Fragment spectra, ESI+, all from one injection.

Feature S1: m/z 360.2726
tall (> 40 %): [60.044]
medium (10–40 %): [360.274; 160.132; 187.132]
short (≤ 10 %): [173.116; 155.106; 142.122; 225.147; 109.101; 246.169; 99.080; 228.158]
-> Likely formula C19H37NO5 ([M+H]+, ion C19H38NO5+). Estimated probability 0.85. RT 428 s.
Peaks:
m/z 60.044 C2H6NO+
m/z 109.101 C8H13+
m/z 142.122 C8H16NO+
m/z 155.106 C9H15O2+
m/z 160.132 C8H18NO2+
m/z 173.116 C9H17O3+
m/z 187.132 C10H19O3+
m/z 360.274 C19H38NO5+ precursor

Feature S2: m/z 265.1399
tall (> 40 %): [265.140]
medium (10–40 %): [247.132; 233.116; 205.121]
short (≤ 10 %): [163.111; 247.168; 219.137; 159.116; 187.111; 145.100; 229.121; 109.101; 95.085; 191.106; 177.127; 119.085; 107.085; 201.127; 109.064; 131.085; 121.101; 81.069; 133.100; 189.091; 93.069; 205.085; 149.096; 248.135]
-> Likely formula C13H22O4 ([M+Na]+, ion C13H22NaO4+). Another ion of the same compound would help confirm this. Estimated probability 0.86. RT 429 s.
Peaks:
m/z 81.069 C6H9+
m/z 93.069 C7H9+
m/z 95.085 C7H11+
m/z 107.085 C8H11+
m/z 109.064 C7H9O+
m/z 109.101 C8H13+
m/z 119.085 C9H11+
m/z 121.101 C9H13+
m/z 131.085 C10H11+
m/z 133.100 C10H13+
m/z 145.100 C11H13+
m/z 149.096 C10H13O+
m/z 159.116 C12H15+
m/z 163.111 C11H15O+
m/z 177.127 C12H17O+ (CH5NaO3 lost)
m/z 187.111 C13H15O+ (H7NaO3 lost)
m/z 191.106 C12H15O2+ (CH7NaO2 lost)
m/z 205.121 C13H17O2+ (H5NaO2 lost)
m/z 265.140 C13H22NaO4+ precursor

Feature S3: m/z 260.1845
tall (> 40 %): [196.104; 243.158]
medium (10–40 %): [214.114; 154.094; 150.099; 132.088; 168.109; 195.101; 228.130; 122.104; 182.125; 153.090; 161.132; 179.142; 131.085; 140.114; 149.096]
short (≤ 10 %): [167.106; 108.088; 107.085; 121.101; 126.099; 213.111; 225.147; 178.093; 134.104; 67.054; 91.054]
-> Likely formula C13H22O4 ([M+NH4]+, ion C13H26NO4+). Some main peaks are unassigned, so the spectrum may be mixed. RT 429 s.

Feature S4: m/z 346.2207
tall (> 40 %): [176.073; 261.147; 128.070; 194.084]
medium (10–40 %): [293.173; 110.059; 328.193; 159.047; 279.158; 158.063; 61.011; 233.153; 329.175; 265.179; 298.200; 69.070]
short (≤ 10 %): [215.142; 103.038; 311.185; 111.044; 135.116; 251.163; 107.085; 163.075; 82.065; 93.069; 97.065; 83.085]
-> Composition C17H32NO6+; not identified further. This scan alone may not settle the call. RT 430 s.

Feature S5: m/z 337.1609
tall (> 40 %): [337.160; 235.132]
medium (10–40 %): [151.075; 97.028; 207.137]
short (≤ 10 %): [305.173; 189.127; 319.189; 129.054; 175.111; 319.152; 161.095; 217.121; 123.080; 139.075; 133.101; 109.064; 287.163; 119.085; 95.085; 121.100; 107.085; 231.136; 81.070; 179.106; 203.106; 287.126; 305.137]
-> Tentative composition C16H26NaO6+. Another ion of the same compound would help confirm this. Estimated probability 0.73. RT 431 s.
Peaks:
m/z 81.070 C6H9+
m/z 95.085 C7H11+
m/z 97.028 C5H5O2+
m/z 107.085 C8H11+
m/z 109.064 C7H9O+
m/z 119.085 C9H11+
m/z 121.100 C9H13+
m/z 123.080 C8H11O+
m/z 129.054 C6H9O3+
m/z 133.101 C10H13+
m/z 139.075 C8H11O2+
m/z 151.075 C9H11O2+
m/z 161.095 C11H13O+
m/z 175.111 C12H15O+
m/z 179.106 C11H15O2+
m/z 189.127 C13H17O+
m/z 203.106 C13H15O2+
m/z 207.137 C13H19O2+
m/z 217.121 C14H17O2+
m/z 231.136 C15H19O2+
m/z 235.132 C14H19O3+
m/z 337.160 C16H26NaO6+ precursor

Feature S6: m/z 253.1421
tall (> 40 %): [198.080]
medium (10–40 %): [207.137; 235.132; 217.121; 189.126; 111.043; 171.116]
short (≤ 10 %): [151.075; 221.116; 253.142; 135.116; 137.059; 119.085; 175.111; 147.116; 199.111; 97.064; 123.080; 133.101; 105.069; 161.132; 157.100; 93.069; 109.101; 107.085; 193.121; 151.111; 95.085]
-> Likely formula C14H20O4 ([M+H]+, ion C14H21O4+). Estimated probability 0.70. RT 432 s.
Peaks:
m/z 93.069 C7H9+
m/z 97.064 C6H9O+
m/z 105.069 C8H9+
m/z 107.085 C8H11+
m/z 109.101 C8H13+
m/z 111.043 C6H7O2+
m/z 119.085 C9H11+
m/z 123.080 C8H11O+
m/z 133.101 C10H13+
m/z 135.116 C10H15+
m/z 137.059 C8H9O2+
m/z 147.116 C11H15+
m/z 151.075 C9H11O2+
m/z 157.100 C12H13+ (C2H8O4 lost)
m/z 161.132 C12H17+ (C2H4O4 lost)
m/z 171.116 C13H15+ (CH6O4 lost)
m/z 175.111 C12H15O+ (C2H6O3 lost)
m/z 189.126 C13H17O+ (CH2O2 + H2O lost)
m/z 193.121 C12H17O2+ (C2H4O2 lost)
m/z 199.111 C14H15O+ (3 H2O lost)
m/z 207.137 C13H19O2+ (CH2O2 lost)
m/z 217.121 C14H17O2+ (2 H2O lost)
m/z 221.116 C13H17O3+ (CH4O lost)
m/z 235.132 C14H19O3+ (H2O lost)
m/z 253.142 C14H21O4+ precursor

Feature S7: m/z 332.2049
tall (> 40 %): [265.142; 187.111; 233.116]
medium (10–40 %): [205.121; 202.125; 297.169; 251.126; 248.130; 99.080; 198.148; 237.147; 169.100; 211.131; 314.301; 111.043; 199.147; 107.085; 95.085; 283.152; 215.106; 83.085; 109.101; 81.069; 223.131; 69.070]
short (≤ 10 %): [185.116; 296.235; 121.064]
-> Tentative composition C16H30NO6+. Estimated probability 0.56. RT 436 s.
Peaks:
m/z 69.070 C5H9+
m/z 81.069 C6H9+
m/z 83.085 C6H11+
m/z 95.085 C7H11+
m/z 99.080 C6H11O+
m/z 107.085 C8H11+
m/z 109.101 C8H13+
m/z 111.043 C6H7O2+
m/z 121.064 C8H9O+
m/z 169.100 C13H13+
m/z 185.116 C10H17O3+
m/z 187.111 C13H15O+
m/z 198.148 C11H20NO2+
m/z 199.147 C15H19+
m/z 205.121 C13H17O2+
m/z 211.131 C12H19O3+
m/z 215.106 C14H15O2+
m/z 223.131 C13H19O3+
m/z 233.116 C14H17O3+ (C2H13NO3 lost)
m/z 237.147 C14H21O3+ (C2H9NO3 lost)
m/z 251.126 C14H19O4+ (C2H11NO2 lost)
m/z 265.142 C15H21O4+ (CH9NO2 lost)
m/z 283.152 C15H23O5+ (CH7NO lost)

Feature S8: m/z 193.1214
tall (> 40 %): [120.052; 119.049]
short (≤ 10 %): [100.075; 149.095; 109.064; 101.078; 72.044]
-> Composition C12H17O2+; not identified further. Possibly formed in the source. RT 437 s.

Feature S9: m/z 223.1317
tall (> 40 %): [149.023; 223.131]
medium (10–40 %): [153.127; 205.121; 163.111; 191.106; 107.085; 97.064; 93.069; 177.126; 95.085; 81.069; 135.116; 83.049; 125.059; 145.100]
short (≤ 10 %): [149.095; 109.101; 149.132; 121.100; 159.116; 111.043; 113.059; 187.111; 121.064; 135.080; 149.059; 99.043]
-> Composition C13H19O3+; not identified further. Estimated probability 1.00. RT 437 s.
Peaks:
m/z 81.069 C6H9+
m/z 83.049 C5H7O+
m/z 93.069 C7H9+
m/z 95.085 C7H11+
m/z 97.064 C6H9O+
m/z 99.043 C5H7O2+
m/z 107.085 C8H11+
m/z 109.101 C8H13+
m/z 111.043 C6H7O2+
m/z 113.059 C6H9O2+
m/z 121.064 C8H9O+
m/z 121.100 C9H13+
m/z 125.059 C7H9O2+ (C6H10O lost)
m/z 135.080 C9H11O+ (C4H8O2 lost)
m/z 135.116 C10H15+ (C3H4O3 lost)
m/z 145.100 C11H13+ (C2H6O3 lost)
m/z 149.059 C9H9O2+ (C4H10O lost)
m/z 149.095 C10H13O+ (C3H6O2 lost)
m/z 149.132 C11H17+ (C2H2O3 lost)
m/z 153.127 C10H17O+ (C3H2O2 lost)
m/z 159.116 C12H15+ (CH2O2 + H2O lost)
m/z 163.111 C11H15O+ (C2H4O2 lost)
m/z 177.126 C12H17O+ (CH2O2 lost)
m/z 187.111 C13H15O+ (2 H2O lost)
m/z 191.106 C12H15O2+ (CH4O lost)
m/z 205.121 C13H17O2+ (H2O lost)
m/z 223.131 C13H19O3+ precursor

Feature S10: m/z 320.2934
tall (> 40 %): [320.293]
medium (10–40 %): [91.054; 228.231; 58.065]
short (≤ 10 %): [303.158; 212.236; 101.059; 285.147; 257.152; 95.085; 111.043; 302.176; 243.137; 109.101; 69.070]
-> Likely formula C21H38NO ([M]+, ion C21H38NO+). Class: Benzene and substituted derivatives. Estimated probability 0.92. RT 443 s.
Peaks:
m/z 58.065 C3H8N+
m/z 91.054 C7H7+
m/z 95.085 C7H11+
m/z 212.236 C14H30N+
m/z 228.231 C14H30NO+ (C7H8 lost)
m/z 320.293 C21H38NO+ precursor
Ranked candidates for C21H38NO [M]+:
benzyl-(12-hydroxydodecyl)-dimethylazanium, C[N+](C)(CCCCCCCCCCCCO)Cc1ccccc1 (0.27)
benzyl-(2-hydroxydodecyl)-dimethylazanium, CCCCCCCCCCC(O)C[N+](C)(C)Cc1ccccc1 (0.04)
none of these (0.69)

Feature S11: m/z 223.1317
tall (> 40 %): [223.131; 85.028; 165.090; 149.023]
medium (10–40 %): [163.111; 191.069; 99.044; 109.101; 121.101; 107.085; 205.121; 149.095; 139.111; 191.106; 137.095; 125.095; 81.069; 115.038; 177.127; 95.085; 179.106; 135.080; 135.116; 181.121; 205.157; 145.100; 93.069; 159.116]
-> Likely formula C13H18O3 ([M+H]+, ion C13H19O3+). Estimated probability 0.84. RT 443 s.
Peaks:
m/z 81.069 C6H9+
m/z 85.028 C4H5O2+
m/z 93.069 C7H9+
m/z 95.085 C7H11+
m/z 99.044 C5H7O2+
m/z 107.085 C8H11+
m/z 109.101 C8H13+
m/z 115.038 C5H7O3+
m/z 121.101 C9H13+
m/z 125.095 C8H13O+ (C5H6O2 lost)
m/z 135.080 C9H11O+ (C4H8O2 lost)
m/z 135.116 C10H15+ (C3H4O3 lost)
m/z 137.095 C9H13O+ (C4H6O2 lost)
m/z 139.111 C9H15O+ (C4H4O2 lost)
m/z 145.100 C11H13+ (C2H6O3 lost)
m/z 149.095 C10H13O+ (C3H6O2 lost)
m/z 159.116 C12H15+ (CH2O2 + H2O lost)
m/z 163.111 C11H15O+ (C2H4O2 lost)
m/z 165.090 C10H13O2+ (C3H6O lost)
m/z 177.127 C12H17O+ (CH2O2 lost)
m/z 179.106 C11H15O2+ (C2H4O lost)
m/z 181.121 C11H17O2+ (C2H2O lost)
m/z 191.106 C12H15O2+ (CH4O lost)
m/z 205.121 C13H17O2+ (H2O lost)
m/z 223.131 C13H19O3+ precursor

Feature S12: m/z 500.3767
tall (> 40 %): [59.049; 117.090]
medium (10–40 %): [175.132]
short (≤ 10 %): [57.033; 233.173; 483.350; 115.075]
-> [M+NH4]+ of C24H50O9, probably PPG (8), CC(O)COC(C)COC(C)COC(C)COC(C)COC(C)COC(C)COC(C)CO. Class: Organooxygen compounds. Estimated probability 0.72. RT 446 s.
Peaks:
m/z 57.033 C3H5O+
m/z 59.049 C3H7O+
m/z 117.090 C6H13O2+
m/z 175.132 C9H19O3+
m/z 233.173 C12H25O4+
m/z 483.350 C24H51O9+ (NH3 lost)
Ranked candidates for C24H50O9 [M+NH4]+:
PPG (8), CC(O)COC(C)COC(C)COC(C)COC(C)COC(C)COC(C)COC(C)CO (0.72)
CC(O)COC(C)COC(C)COC(C)COCC(C)OCC(C)OCC(C)OCC(C)O (0.06)
none of these (0.22)

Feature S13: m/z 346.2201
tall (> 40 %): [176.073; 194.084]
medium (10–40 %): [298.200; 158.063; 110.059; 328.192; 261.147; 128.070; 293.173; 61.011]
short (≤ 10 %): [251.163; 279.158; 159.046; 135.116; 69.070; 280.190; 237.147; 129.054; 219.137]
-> Tentative composition C17H32NO6+. This scan alone may not settle the call. Some main peaks are unassigned, so the spectrum may be mixed. RT 447 s.

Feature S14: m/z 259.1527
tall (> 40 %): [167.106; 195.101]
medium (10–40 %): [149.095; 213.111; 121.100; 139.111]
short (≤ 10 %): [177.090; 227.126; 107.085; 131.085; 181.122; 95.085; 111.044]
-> Tentatively dimethyl 4-oxoundecanedioate, COC(=O)CCCCCCC(=O)CCC(=O)OC or a related isomer (C13H22O5, [M+H]+). Estimated probability 0.51. RT 450 s.
Peaks:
m/z 95.085 C7H11+
m/z 107.085 C8H11+
m/z 111.044 C6H7O2+
m/z 121.100 C9H13+
m/z 131.085 C10H11+
m/z 139.111 C9H15O+
m/z 149.095 C10H13O+
m/z 167.106 C10H15O2+ (C3H8O3 lost)
m/z 177.090 C11H13O2+ (C2H10O3 lost)
m/z 181.122 C11H17O2+ (C2H6O3 lost)
m/z 195.101 C11H15O3+ (C2H8O2 lost)
m/z 213.111 C11H17O4+ (C2H6O lost)
m/z 227.126 C12H19O4+ (CH4O lost)

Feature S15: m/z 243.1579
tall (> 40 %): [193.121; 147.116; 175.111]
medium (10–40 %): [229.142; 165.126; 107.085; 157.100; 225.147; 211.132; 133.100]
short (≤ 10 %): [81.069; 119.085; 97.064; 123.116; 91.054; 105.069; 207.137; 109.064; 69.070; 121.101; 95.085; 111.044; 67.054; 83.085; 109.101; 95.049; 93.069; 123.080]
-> Tentatively the lipid FA 12:2;O2 methyl ester (C13H22O4, [M+H]+). Estimated probability 0.53. RT 453 s.
Peaks:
m/z 67.054 C5H7+
m/z 69.070 C5H9+
m/z 81.069 C6H9+
m/z 91.054 C7H7+
m/z 95.085 C7H11+
m/z 97.064 C6H9O+
m/z 105.069 C8H9+
m/z 107.085 C8H11+
m/z 109.064 C7H9O+
m/z 111.044 C6H7O2+
m/z 119.085 C9H11+
m/z 121.101 C9H13+
m/z 123.116 C9H15+
m/z 133.100 C10H13+
m/z 147.116 C11H15+ (C2H8O4 lost)
m/z 157.100 C12H13+ (CH10O4 lost)
m/z 165.126 C11H17O+ (C2H6O3 lost)
m/z 175.111 C12H15O+ (CH8O3 lost)
m/z 193.121 C12H17O2+ (CH6O2 lost)
m/z 207.137 C13H19O2+ (2 H2O lost)
m/z 211.132 C12H19O3+ (CH4O lost)
m/z 225.147 C13H21O3+ (H2O lost)
m/z 229.142 C12H21O4+ (CH2 lost)

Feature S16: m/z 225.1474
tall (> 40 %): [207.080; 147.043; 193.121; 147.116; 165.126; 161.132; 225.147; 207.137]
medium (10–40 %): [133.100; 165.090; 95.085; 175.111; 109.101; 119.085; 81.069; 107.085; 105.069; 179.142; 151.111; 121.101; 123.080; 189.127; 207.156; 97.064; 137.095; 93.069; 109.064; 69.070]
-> Likely formula C13H20O3 ([M+H]+, ion C13H21O3+). Estimated probability 0.77. RT 454 s.
Peaks:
m/z 69.070 C5H9+
m/z 81.069 C6H9+
m/z 93.069 C7H9+
m/z 95.085 C7H11+
m/z 97.064 C6H9O+
m/z 105.069 C8H9+
m/z 107.085 C8H11+
m/z 109.064 C7H9O+
m/z 109.101 C8H13+
m/z 119.085 C9H11+
m/z 121.101 C9H13+
m/z 123.080 C8H11O+
m/z 133.100 C10H13+ (C3H8O3 lost)
m/z 137.095 C9H13O+ (C4H8O2 lost)
m/z 147.116 C11H15+ (C2H6O3 lost)
m/z 151.111 C10H15O+ (C3H6O2 lost)
m/z 161.132 C12H17+ (CH2O2 + H2O lost)
m/z 165.090 C10H13O2+ (C3H8O lost)
m/z 165.126 C11H17O+ (C2H4O2 lost)
m/z 175.111 C12H15O+ (CH6O2 lost)
m/z 179.142 C12H19O+ (CH2O2 lost)
m/z 189.127 C13H17O+ (2 H2O lost)
m/z 193.121 C12H17O2+ (CH4O lost)
m/z 207.137 C13H19O2+ (H2O lost)
m/z 225.147 C13H21O3+ precursor

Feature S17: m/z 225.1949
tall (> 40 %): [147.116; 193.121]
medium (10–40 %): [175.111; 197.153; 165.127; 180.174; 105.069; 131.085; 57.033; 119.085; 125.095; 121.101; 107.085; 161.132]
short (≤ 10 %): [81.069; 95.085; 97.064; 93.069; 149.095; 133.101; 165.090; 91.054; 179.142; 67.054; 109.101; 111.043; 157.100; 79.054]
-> Composition C13H25N2O+; not identified further. This scan alone may not settle the call. Estimated probability 0.97. RT 460 s.
Peaks:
m/z 57.033 C3H5O+
m/z 67.054 C5H7+
m/z 79.054 C6H7+
m/z 81.069 C6H9+
m/z 91.054 C7H7+
m/z 93.069 C7H9+
m/z 95.085 C7H11+
m/z 97.064 C6H9O+
m/z 105.069 C8H9+
m/z 107.085 C8H11+
m/z 109.101 C8H13+
m/z 119.085 C9H11+
m/z 121.101 C9H13+
m/z 125.095 C8H13O+
m/z 133.101 C10H13+ (C3H12N2O lost)
m/z 147.116 C11H15+ (C2H10N2O lost)
m/z 161.132 C12H17+ (CH8N2O lost)
m/z 165.127 C11H17O+ (C2H8N2 lost)
m/z 179.142 C12H19O+ (CH6N2 lost)
m/z 180.174 C12H22N+ (CH3NO lost)

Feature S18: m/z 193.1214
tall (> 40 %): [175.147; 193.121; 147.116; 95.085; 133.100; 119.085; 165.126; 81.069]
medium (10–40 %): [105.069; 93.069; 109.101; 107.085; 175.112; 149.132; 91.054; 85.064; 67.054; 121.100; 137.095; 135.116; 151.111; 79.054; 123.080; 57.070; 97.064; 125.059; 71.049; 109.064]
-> Composition C12H17O2+; not identified further. Estimated probability 1.00. RT 463 s.
Peaks:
m/z 57.070 C4H9+
m/z 67.054 C5H7+
m/z 71.049 C4H7O+
m/z 79.054 C6H7+
m/z 81.069 C6H9+
m/z 85.064 C5H9O+
m/z 91.054 C7H7+
m/z 93.069 C7H9+
m/z 95.085 C7H11+ (C5H6O2 lost)
m/z 97.064 C6H9O+ (C6H8O lost)
m/z 105.069 C8H9+ (C4H8O2 lost)
m/z 107.085 C8H11+ (C4H6O2 lost)
m/z 109.064 C7H9O+ (C5H8O lost)
m/z 109.101 C8H13+ (C4H4O2 lost)
m/z 119.085 C9H11+ (C3H6O2 lost)
m/z 121.100 C9H13+ (C3H4O2 lost)
m/z 123.080 C8H11O+ (C4H6O lost)
m/z 125.059 C7H9O2+ (C5H8 lost)
m/z 133.100 C10H13+ (C2H4O2 lost)
m/z 135.116 C10H15+ (C2H2O2 lost)
m/z 137.095 C9H13O+ (C3H4O lost)
m/z 147.116 C11H15+ (CH2O2 lost)
m/z 149.132 C11H17+ (CO2 lost)
m/z 151.111 C10H15O+ (C2H2O lost)
m/z 165.126 C11H17O+ (CO lost)
m/z 175.112 C12H15O+ (H2O lost)
m/z 193.121 C12H17O2+ precursor

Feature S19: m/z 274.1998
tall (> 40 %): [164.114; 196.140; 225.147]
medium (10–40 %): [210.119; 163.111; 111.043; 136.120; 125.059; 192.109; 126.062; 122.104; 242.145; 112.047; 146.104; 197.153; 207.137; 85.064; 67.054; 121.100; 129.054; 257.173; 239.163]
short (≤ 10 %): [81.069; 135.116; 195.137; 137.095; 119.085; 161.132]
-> Composition C14H28NO4+; not identified further. This scan alone may not settle the call. Some main peaks are unassigned, so the spectrum may be mixed. RT 464 s.

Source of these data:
Source given for the study: environmental samples
Study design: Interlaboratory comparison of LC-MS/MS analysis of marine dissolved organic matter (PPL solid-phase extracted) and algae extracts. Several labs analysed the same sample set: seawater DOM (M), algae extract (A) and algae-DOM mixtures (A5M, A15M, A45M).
Extract: PPL solid-phase extraction
Material: algae extract 45% in marine DOM
Method: laboratory 30
Title: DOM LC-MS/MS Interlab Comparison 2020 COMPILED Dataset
